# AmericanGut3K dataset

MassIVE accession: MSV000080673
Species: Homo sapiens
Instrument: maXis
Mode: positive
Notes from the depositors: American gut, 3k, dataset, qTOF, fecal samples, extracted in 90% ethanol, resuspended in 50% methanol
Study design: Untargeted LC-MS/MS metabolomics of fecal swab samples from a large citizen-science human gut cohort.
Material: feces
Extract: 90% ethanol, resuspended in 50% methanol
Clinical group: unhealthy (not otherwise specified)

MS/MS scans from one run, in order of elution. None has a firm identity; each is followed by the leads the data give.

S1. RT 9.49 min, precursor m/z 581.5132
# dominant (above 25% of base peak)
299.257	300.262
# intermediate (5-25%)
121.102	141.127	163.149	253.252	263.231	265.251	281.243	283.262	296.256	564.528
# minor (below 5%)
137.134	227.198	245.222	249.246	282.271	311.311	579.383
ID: Ion formula probably C36H69O5+. A better scan would help confirm this.

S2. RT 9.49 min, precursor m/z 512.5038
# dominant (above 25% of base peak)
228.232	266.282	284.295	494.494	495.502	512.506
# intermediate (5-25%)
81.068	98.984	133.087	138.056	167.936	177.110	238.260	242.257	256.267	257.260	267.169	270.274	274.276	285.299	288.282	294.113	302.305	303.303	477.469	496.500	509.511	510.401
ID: Losses from the precursor: H2O to 494.494. Candidate ion formulas, none certain: C32H66NO3+ (51% of fragment height). If right, neutral C32H65NO3, [M+H]+. If C32H66NO3+: fragments: 494.494 C32H64NO2+, 302.305 C18H40NO2+, 284.295 C18H38NO+, 266.282 C18H36N+, 228.232 C14H30NO+. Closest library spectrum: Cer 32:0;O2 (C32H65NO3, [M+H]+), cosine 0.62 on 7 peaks; too weak to name it.

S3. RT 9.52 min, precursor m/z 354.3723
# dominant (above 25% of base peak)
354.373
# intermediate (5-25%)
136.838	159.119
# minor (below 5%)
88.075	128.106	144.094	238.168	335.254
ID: Composition C23H48NO+; not identified further. A better scan would help confirm this.

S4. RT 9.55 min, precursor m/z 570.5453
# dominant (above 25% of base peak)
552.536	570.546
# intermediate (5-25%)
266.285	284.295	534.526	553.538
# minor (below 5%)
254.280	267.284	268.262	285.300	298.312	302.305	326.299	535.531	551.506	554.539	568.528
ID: Losses from the precursor: H2O to 552.536, 2 H2O to 534.526. Tentatively the lipid Cer 35:0;O3 (C35H71NO4, [M+H]+).

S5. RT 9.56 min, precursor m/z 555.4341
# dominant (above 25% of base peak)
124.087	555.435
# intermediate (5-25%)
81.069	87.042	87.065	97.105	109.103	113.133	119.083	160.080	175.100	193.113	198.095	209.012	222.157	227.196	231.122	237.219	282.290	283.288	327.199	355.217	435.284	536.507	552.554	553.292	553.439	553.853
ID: Small ions: 81.069 C6H9+. No formula scored well. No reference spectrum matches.

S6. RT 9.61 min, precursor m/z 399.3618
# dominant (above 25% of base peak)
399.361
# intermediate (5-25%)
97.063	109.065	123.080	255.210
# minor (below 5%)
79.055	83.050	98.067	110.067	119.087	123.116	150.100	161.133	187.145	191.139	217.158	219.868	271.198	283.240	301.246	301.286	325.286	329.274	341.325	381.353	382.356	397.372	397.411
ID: Fragment formulas: 255.210 C19H27+, 161.133 C12H17+, 123.080 C8H11O+, 109.065 C7H9O+. Composition C28H47O+; not identified further.

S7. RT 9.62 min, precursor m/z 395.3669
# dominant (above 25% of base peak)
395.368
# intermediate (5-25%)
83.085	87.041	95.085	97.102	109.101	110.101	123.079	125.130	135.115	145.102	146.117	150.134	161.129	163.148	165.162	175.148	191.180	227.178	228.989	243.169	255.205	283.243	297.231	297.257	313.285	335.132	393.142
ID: Main product ions: 297.257 C22H33+, 227.178 C17H23+, 175.148 C13H19+, 145.102 C11H13+, 135.115 C10H15+, 109.101 C8H13+. Composition C29H47+; not identified further.

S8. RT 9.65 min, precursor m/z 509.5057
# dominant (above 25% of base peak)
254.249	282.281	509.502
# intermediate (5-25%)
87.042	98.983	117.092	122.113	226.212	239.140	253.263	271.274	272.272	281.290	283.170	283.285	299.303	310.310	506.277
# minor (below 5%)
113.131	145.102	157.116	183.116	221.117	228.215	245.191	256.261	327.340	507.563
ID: Ion formula probably C32H65N2O2+. A better scan would help confirm this.

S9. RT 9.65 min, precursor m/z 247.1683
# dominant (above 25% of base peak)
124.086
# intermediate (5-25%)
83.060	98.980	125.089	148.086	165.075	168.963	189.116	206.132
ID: Ion formula probably C16H23O2+. A better scan would help confirm this. Some main peaks are unassigned, so the spectrum may be mixed.

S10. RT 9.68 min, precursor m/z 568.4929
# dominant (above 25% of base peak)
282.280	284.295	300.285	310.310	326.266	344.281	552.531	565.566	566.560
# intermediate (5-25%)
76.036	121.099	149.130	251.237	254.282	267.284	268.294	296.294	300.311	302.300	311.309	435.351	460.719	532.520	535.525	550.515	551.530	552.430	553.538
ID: Ion formula probably C34H66NO5+.

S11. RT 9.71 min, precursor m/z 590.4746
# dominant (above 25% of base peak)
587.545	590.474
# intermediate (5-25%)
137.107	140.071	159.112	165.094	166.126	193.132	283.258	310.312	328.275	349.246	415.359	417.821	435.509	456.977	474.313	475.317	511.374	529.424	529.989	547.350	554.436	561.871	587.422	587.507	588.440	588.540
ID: Ion formula probably C36H64NO5+. A better scan would help confirm this.

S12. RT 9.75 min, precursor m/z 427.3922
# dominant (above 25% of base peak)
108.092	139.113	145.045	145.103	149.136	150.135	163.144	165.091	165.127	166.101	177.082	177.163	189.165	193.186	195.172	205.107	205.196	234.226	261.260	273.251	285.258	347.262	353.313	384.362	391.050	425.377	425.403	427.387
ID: Ion formula probably C30H51O+.

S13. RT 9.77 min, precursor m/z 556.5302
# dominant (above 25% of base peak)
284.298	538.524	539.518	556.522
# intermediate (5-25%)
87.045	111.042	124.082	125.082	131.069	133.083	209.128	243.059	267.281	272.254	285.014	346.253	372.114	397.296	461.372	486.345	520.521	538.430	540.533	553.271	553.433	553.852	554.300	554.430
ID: Small ions: 87.045 C4H7O2+. No formula scored well. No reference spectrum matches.

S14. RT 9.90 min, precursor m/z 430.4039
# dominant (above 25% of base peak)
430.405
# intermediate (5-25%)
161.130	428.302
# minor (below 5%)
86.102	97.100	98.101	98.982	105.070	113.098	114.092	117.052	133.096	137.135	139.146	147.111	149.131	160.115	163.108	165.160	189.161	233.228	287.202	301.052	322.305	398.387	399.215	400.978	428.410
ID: Main product ions: 149.131 C11H17+, 97.100 C7H13+. Ion formula probably C29H52NO+.

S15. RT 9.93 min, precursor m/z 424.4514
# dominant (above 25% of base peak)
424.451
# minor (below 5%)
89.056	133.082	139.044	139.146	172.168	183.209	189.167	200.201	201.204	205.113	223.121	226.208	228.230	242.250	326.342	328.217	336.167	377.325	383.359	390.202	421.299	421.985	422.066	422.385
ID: Ion formula probably C28H58NO+. A better scan would help confirm this.

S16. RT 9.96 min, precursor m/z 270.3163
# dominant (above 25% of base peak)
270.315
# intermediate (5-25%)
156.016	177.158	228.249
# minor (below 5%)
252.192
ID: Ion formula probably C18H40N+.

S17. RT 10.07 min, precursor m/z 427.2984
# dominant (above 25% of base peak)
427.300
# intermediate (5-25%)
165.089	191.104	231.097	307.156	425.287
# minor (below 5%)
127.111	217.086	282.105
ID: Ion formula probably C23H43N2O3S+. A better scan would help confirm this.

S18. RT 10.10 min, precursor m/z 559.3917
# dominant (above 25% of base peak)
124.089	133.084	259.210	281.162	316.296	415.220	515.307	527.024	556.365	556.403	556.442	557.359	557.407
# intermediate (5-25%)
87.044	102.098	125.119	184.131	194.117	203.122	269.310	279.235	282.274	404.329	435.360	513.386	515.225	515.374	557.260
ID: Losses from the precursor: CH2O2 to 513.386. Small ions: 87.044 C4H7O2+. No formula scored well. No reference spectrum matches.

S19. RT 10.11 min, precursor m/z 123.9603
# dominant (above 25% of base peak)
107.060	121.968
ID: Reads as inorganic or metal-containing ion. A better scan would help confirm this.
